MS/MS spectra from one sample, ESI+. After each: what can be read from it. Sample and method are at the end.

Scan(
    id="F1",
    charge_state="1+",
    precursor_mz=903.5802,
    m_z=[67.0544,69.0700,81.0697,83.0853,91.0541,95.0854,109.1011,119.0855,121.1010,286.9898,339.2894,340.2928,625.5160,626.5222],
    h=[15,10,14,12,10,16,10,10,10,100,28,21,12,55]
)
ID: Probably PI 38:5, C47H81O13P, as [M+NH4]+. The selected precursor is its M+1 isotope peak. Estimated probability 0.85. Eluted at 862 s. CE 27.5.

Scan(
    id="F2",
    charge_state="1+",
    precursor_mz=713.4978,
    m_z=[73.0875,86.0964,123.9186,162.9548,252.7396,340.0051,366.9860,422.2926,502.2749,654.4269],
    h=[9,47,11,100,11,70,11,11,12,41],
    assignment=["","C5H12N+","","","","","","","","C34H66KNO6P+ (loss of C3H9N)"]
)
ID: Probably SM 32:1;O2, C37H75N2O6P, as [M+K]+. Another ion of the same compound would help confirm this. Estimated probability 0.88. Eluted at 830 s. CE 27.5.

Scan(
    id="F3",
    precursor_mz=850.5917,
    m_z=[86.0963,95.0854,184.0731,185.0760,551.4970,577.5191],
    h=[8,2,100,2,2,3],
    assignment=["C5H12N+","","","","",""]
)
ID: C48H85NO9P+; most likely C48H84NO9P as [M+H]+. No structure assigned. Class: Glycerophospholipids. Estimated probability 0.88. Eluted at 878 s. CE 27.5.

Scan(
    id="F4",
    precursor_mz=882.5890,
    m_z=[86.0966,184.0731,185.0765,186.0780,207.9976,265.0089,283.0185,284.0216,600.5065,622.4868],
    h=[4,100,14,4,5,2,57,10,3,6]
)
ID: Ion formula probably C52H83NO8P+. The selected precursor is its M+2 isotope peak. Estimated probability 0.62. The spectrum may be mixed. Eluted at 872 s. CE 27.5.

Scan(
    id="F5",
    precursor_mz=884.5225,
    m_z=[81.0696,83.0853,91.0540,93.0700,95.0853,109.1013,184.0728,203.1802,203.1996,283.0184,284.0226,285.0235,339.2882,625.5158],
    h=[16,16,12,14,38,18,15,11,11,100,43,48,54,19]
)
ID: Low-mass fragments fit 109.1013 C8H13+, 95.0853 C7H11+, 93.0700 C7H9+, 91.0540 C7H7+, 83.0853 C6H11+, 81.0696 C6H9+. Eluted at 865 s. CE 27.5.

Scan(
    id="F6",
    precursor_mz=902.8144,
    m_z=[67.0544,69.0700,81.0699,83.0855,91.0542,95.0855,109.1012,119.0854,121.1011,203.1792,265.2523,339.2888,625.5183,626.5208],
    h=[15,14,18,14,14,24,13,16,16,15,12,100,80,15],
    assignment=["C5H7+","C5H9+","C6H9+","C6H11+","C7H7+","C7H11+","C8H13+","C9H11+","C9H13+","C15H23+","C18H33O+","C21H39O3+","",""]
)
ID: Ion formula probably C57H108NO6+. Estimated probability 0.51. The spectrum may be mixed. Eluted at 873 s. CE 27.5.

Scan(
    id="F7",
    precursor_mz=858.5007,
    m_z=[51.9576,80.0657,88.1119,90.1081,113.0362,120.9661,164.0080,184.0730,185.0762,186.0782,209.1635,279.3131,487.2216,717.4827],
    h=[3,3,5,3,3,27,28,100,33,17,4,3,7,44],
    assignment=["","","C5H14N+","","","","C2H8NNaO4P+","","","","","","C25H37NaO6P+",""]
)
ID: Ion formula probably C49H74NNaO8P+. Another ion of the same compound would help confirm this. Estimated probability 0.76. Eluted at 829 s. CE 27.5.

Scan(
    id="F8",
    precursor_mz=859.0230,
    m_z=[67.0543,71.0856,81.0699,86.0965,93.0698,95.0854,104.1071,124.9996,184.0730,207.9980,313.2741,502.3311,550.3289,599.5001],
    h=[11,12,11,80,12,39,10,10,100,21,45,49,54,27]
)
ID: Low-mass fragments fit 104.1071 C5H14NO+, 95.0854 C7H11+, 93.0698 C7H9+, 86.0965 C5H12N+, 81.0699 C6H9+, 71.0856 C5H11+, 67.0543 C5H7+. Eluted at 853 s. CE 27.5.

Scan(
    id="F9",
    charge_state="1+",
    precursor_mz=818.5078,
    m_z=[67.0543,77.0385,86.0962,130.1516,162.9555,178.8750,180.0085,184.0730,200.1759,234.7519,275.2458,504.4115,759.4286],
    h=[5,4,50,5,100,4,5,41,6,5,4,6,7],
    assignment=["C5H7+","","C5H12N+","","C2H5KO4P+","","","","","","","",""]
)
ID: Probably PC 36:5, C44H78NO8P, as [M+K]+. Another ion of the same compound would help confirm this. Estimated probability 0.84. Eluted at 824 s. CE 27.5.

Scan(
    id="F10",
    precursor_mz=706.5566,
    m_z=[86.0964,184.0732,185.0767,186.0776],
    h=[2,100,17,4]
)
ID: A weak lead: SM 33:1;O3, C38H77N2O7P, [M+H]+. The selected precursor is its M+1 isotope peak. Estimated probability 0.69. Eluted at 854 s. CE 27.5.

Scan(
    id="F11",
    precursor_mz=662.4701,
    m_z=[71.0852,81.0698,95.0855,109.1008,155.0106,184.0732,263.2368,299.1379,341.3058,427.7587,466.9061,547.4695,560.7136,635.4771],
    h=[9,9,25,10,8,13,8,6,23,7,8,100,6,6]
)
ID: Low-mass fragments fit 109.1008 C8H13+, 95.0855 C7H11+, 81.0698 C6H9+, 71.0852 C5H11+. Eluted at 852 s. CE 27.5.

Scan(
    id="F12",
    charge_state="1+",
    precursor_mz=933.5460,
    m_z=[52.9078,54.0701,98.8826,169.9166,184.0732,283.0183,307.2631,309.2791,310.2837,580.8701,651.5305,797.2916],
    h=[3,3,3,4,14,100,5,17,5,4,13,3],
    assignment=["","","","","","C6H13NaO9P+","C20H35O2+","C20H37O2+","","","",""]
)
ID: Probably PI 40:6, C49H83O13P, as [M+Na]+. Estimated probability 0.71. Eluted at 881 s. CE 27.5.

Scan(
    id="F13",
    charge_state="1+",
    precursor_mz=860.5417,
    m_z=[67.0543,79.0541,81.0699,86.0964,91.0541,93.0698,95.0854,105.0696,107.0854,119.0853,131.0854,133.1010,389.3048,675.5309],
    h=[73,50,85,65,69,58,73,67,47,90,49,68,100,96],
    assignment=["C5H7+","C6H7+","C6H9+","C5H12N+","C7H7+","C7H9+","C7H11+","C8H9+","C8H11+","C9H11+","C10H11+","C10H13+","C25H41O3+",""]
)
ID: C48H79NO10P+; most likely C48H78NO10P as [M+H]+. No structure assigned. Class: Glycerophospholipids. A better scan would help confirm this. Estimated probability 0.92. Eluted at 851 s. CE 27.5.

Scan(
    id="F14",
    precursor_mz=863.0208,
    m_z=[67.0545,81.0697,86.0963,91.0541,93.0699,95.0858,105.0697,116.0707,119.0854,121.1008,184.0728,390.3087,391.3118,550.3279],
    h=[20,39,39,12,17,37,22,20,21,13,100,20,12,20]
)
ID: Low-mass fragments fit 121.1008 C9H13+, 119.0854 C9H11+, 116.0707 C5H10NO2+, 105.0697 C8H9+, 95.0858 C7H11+, 93.0699 C7H9+, 91.0541 C7H7+, 86.0963 C5H12N+, 81.0697 C6H9+, 67.0545 C5H7+. Eluted at 858 s. CE 27.5.

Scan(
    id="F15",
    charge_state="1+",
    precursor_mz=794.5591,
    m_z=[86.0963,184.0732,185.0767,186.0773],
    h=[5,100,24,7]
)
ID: Ion formula probably C45H79NO8P+. Eluted at 879 s. CE 27.5.

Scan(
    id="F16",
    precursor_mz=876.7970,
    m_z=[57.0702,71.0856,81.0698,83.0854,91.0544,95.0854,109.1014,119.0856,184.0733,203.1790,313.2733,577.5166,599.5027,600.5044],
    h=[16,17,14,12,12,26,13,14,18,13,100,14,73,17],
    assignment=["C4H9+","C5H11+","C6H9+","C6H11+","C7H7+","C7H11+","C8H13+","C9H11+","","C15H23+","C19H37O3+","C37H69O4+","",""]
)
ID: Ion formula probably C55H106NO6+. The spectrum may be mixed. Eluted at 876 s. CE 27.5.

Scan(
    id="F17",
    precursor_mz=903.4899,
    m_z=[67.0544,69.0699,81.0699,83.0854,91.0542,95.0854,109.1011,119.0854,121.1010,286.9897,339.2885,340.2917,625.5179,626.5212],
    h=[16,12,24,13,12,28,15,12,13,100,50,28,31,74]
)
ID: Low-mass fragments fit 121.1010 C9H13+, 119.0854 C9H11+, 109.1011 C8H13+, 95.0854 C7H11+, 91.0542 C7H7+, 83.0854 C6H11+, 81.0699 C6H9+, 69.0699 C5H9+, 67.0544 C5H7+. The spectrum may be mixed. Eluted at 863 s. CE 27.5.

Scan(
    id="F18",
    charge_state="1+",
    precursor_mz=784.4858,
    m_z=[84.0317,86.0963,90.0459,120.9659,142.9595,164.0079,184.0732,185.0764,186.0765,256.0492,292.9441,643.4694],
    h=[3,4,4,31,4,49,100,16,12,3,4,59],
    assignment=["","","","","","C2H8NNaO4P+","","","","","",""]
)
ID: Ion formula probably C43H72NNaO8P+. Class: Glycerophospholipids. Estimated probability 0.68. Eluted at 841 s. CE 27.5.

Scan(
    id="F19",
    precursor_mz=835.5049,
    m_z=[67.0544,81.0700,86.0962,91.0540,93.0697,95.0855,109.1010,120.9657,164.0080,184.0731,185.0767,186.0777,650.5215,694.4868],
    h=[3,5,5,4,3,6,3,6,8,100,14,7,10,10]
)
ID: Low-mass fragments fit 95.0855 C7H11+, 81.0700 C6H9+. The spectrum may be mixed. Eluted at 874 s. CE 27.5.

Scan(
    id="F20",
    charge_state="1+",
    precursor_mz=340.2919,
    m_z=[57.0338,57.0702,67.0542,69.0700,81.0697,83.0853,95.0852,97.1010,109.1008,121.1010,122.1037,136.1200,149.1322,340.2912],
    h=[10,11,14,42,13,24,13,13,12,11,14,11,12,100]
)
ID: Probably MG 18:1, C21H40O4, as [M+H-H2O]+. The selected precursor is its M+1 isotope peak. Estimated probability 0.90. Eluted at 839 s. CE 27.5.

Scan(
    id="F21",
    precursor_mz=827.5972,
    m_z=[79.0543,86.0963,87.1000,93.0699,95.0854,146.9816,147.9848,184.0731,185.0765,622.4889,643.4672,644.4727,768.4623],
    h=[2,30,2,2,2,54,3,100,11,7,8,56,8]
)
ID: Probably PC 38:4;O, C46H84NO9P, as [M+H]+. The selected precursor is its M+1 isotope peak. Estimated probability 0.72. The spectrum may be mixed. Eluted at 872 s. CE 27.5.

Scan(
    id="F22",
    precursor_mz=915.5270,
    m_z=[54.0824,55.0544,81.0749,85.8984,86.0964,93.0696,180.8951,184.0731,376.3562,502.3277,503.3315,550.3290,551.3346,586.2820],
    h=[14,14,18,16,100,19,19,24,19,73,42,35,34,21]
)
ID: Low-mass fragments fit 93.0696 C7H9+, 86.0964 C5H12N+, 55.0544 C4H7+. Eluted at 855 s. CE 27.5.

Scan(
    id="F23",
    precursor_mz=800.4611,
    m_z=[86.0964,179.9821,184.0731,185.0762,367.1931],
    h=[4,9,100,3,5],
    assignment=["C5H12N+","C2H8KNO4P+","","",""]
)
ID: Probably PE 38:7, C43H72NO8P, as [M+K]+. Another ion of the same compound would help confirm this. Estimated probability 0.87. Eluted at 876 s. CE 27.5.

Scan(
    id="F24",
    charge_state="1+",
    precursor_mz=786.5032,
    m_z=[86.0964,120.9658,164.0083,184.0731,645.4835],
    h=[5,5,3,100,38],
    assignment=["C5H12N+","","","",""]
)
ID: Ion formula probably C43H74NNaO8P+. Class: Glycerophospholipids. Estimated probability 0.77. Eluted at 869 s. CE 27.5.

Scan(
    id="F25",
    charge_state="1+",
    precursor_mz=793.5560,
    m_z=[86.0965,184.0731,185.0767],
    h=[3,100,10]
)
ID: Ion formula probably C45H79NO8P+. Eluted at 864 s. CE 27.5.

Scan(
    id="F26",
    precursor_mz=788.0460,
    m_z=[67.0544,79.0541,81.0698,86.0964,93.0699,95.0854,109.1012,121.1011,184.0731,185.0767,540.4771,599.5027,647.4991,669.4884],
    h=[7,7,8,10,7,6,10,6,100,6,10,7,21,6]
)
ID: Low-mass fragments fit 121.1011 C9H13+, 109.1012 C8H13+, 95.0854 C7H11+, 93.0699 C7H9+, 86.0964 C5H12N+, 81.0698 C6H9+, 79.0541 C6H7+, 67.0544 C5H7+. Eluted at 852 s. CE 27.5.

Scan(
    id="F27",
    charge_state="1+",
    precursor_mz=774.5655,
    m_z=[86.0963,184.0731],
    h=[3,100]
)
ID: Ion formula probably C42H81NO9P+. Estimated probability 0.59. Eluted at 871 s. CE 27.5.

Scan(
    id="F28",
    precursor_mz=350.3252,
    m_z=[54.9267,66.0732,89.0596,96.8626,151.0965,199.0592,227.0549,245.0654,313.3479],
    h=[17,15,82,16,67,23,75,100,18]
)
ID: Ion formula probably C19H44NO4+. Some main peaks are unassigned, so the spectrum may be mixed. Eluted at 853 s. CE 27.5.

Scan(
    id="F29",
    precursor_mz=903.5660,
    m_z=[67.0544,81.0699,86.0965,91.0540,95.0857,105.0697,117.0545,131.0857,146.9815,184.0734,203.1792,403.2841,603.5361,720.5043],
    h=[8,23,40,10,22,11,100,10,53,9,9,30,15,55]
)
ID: Low-mass fragments fit 131.0857 C10H11+, 117.0545 C5H9O3+, 105.0697 C8H9+, 95.0857 C7H11+, 91.0540 C7H7+, 86.0965 C5H12N+, 81.0699 C6H9+, 67.0544 C5H7+. Eluted at 830 s. CE 27.5.

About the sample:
Mass spectrometer: Thermo Q Exactive Orbitrap
Sample: method: positive mode; run type: pooled QC; sample source: Heart; genotype: WT; chromatography: Reversed phase; Imtakt Cadenza CD-C18 (150 x 2.1mm, 3um); treatment: High Fat Diet
Data set: Effect of high fat diet on heart lipidome in CHCHD10 mutant mice
Repository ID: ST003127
